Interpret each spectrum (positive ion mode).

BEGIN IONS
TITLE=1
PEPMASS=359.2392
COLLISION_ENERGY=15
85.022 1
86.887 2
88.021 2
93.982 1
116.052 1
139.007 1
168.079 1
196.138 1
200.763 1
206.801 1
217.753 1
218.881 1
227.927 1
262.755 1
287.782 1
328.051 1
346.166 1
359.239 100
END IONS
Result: The ion is C17H36NaO6+. This ion alone may not settle the call. RT 8.4 min.

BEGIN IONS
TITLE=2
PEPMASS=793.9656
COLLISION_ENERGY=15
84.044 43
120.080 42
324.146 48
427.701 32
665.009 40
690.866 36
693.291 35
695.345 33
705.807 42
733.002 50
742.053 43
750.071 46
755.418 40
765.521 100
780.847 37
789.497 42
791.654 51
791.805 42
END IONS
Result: Unassigned. The spectrum may be mixed. RT 6.2 min.

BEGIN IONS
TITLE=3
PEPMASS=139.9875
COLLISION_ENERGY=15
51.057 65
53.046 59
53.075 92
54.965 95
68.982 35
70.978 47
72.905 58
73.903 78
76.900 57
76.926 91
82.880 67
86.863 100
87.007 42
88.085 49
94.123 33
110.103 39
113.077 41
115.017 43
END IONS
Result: Not annotated. RT 7.5 min.

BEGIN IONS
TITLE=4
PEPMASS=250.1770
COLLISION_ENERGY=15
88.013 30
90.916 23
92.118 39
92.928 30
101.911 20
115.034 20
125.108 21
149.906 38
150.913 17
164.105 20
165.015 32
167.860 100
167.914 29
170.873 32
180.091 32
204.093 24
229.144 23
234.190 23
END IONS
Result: Unassigned. RT 7.4 min.

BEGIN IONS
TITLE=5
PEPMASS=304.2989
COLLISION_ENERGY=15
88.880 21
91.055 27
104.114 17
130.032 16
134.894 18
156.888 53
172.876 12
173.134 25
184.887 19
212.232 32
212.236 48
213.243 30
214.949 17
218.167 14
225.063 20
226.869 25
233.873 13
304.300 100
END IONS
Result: Tentative composition C21H38N+. Some main peaks are unassigned, so the spectrum may be mixed. RT 7.9 min.

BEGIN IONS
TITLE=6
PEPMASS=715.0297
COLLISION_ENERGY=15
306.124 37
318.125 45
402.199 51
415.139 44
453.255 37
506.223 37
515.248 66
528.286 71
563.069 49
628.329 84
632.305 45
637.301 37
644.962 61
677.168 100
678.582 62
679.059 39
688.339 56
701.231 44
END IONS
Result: Likely multiply charged ion. This ion alone may not settle the call. Estimated probability 0.90. The spectrum may be mixed. RT 6.0 min.

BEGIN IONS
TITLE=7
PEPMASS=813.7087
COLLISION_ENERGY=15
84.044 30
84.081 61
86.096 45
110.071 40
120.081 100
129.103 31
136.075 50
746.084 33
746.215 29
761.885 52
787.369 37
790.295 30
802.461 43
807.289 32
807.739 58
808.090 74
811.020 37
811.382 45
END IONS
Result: Not annotated. The spectrum may be mixed. RT 6.2 min.

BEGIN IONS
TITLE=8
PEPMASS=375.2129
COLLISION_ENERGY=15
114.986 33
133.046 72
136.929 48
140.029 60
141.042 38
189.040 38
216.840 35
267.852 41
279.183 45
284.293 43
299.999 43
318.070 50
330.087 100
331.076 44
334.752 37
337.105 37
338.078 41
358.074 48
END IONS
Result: The ion is C17H36KO6+. This ion alone may not settle the call. Some main peaks are unassigned, so the spectrum may be mixed. RT 8.4 min.

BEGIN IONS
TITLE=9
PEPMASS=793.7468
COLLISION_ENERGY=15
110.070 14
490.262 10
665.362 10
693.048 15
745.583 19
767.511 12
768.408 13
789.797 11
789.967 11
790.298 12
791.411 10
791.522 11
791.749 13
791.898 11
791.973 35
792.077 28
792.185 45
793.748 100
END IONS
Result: No annotation. The spectrum may be mixed. RT 6.1 min.

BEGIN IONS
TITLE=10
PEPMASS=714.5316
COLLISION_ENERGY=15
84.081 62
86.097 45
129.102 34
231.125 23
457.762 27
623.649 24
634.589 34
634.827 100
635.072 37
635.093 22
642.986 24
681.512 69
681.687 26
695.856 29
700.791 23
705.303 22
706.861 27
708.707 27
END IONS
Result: Unknown. The spectrum may be mixed. RT 5.8 min.

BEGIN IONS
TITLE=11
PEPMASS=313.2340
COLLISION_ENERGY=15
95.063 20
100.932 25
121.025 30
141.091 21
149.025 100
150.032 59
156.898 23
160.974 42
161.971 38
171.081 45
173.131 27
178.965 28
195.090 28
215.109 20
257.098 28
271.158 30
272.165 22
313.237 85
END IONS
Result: No confident match or formula. RT 9.0 min.

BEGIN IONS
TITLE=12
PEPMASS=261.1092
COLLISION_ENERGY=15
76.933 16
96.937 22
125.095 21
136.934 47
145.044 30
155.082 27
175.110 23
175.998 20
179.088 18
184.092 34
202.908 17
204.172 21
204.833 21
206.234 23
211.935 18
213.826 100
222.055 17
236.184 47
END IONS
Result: Losses from the precursor: C3H2O3 to 175.110. RT 7.1 min.

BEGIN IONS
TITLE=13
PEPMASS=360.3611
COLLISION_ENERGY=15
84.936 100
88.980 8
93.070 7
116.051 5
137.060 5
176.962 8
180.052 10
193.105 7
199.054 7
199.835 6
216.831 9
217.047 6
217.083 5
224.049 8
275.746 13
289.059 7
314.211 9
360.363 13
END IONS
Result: Tentative composition C25H46N+. A better scan would help confirm this. Some main peaks are unassigned, so the spectrum may be mixed. RT 8.6 min.

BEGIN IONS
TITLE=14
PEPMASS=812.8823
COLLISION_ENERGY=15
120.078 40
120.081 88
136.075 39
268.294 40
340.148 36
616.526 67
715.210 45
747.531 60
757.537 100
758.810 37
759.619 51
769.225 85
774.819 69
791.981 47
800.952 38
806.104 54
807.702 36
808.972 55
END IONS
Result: No annotation. The spectrum may be mixed. RT 6.6 min.

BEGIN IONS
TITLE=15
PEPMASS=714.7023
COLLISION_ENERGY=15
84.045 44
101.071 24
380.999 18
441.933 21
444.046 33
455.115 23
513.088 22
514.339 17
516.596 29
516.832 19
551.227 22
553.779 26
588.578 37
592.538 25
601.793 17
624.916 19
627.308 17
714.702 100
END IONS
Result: Not annotated. The spectrum may be mixed. RT 5.7 min.

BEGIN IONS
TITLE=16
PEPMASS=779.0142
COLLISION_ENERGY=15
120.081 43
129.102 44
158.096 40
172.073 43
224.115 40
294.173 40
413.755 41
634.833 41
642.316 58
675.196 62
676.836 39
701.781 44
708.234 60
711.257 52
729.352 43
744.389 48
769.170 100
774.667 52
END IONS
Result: No annotation. The spectrum may be mixed. RT 6.3 min.

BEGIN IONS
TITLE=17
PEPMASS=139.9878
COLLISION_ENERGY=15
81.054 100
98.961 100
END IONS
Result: Likely inorganic or metal-containing ion. A better scan would help confirm this. Estimated probability 0.78. The spectrum may be mixed. RT 7.3 min.

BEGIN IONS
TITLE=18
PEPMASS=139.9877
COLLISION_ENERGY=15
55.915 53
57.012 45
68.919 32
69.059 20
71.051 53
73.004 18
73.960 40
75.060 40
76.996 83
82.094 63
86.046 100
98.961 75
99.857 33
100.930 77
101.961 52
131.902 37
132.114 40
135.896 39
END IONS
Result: Unassigned. RT 7.9 min.

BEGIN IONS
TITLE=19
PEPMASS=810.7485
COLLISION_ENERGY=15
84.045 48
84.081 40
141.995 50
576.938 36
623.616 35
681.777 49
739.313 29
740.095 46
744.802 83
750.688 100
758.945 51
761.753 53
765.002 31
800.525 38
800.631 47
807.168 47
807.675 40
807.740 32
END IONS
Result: Unknown. The spectrum may be mixed. RT 6.6 min.

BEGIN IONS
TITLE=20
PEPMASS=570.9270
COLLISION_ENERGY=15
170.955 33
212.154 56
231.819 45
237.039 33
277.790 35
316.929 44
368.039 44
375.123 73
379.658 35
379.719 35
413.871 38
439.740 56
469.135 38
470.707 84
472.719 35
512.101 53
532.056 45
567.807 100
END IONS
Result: Likely inorganic or metal-containing ion. A better scan would help confirm this. Estimated probability 0.78. RT 7.8 min.

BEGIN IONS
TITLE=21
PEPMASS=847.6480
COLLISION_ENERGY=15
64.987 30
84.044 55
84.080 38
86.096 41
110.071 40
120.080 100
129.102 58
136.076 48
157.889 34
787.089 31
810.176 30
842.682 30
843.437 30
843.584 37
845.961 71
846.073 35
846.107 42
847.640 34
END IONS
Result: Not annotated. The spectrum may be mixed. RT 6.2 min.

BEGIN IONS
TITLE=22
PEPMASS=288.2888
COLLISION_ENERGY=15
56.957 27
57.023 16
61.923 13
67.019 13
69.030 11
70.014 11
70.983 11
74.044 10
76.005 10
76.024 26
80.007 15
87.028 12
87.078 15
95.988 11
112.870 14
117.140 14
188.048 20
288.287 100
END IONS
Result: Unassigned. RT 7.4 min.

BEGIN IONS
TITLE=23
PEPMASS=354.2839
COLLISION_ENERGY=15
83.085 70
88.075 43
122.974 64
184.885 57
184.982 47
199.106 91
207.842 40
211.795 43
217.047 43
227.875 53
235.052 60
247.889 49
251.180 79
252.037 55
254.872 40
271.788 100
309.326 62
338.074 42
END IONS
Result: The ion is C17H40NO6+. A better scan would help confirm this. Some main peaks are unassigned, so the spectrum may be mixed. RT 8.4 min.

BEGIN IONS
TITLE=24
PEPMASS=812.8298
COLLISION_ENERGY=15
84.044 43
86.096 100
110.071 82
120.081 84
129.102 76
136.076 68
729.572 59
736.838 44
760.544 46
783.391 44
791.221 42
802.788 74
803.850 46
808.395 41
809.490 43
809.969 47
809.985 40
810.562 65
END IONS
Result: Unknown. The spectrum may be mixed. RT 6.3 min.

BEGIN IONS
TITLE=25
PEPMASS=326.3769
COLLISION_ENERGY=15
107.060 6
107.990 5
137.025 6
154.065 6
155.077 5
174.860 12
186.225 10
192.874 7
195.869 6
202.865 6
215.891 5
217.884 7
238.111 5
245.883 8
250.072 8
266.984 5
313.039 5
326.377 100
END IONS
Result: The ion is C22H48N+. A better scan would help confirm this. RT 8.5 min.

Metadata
Acquired on: Waters SYNAPT G2-S
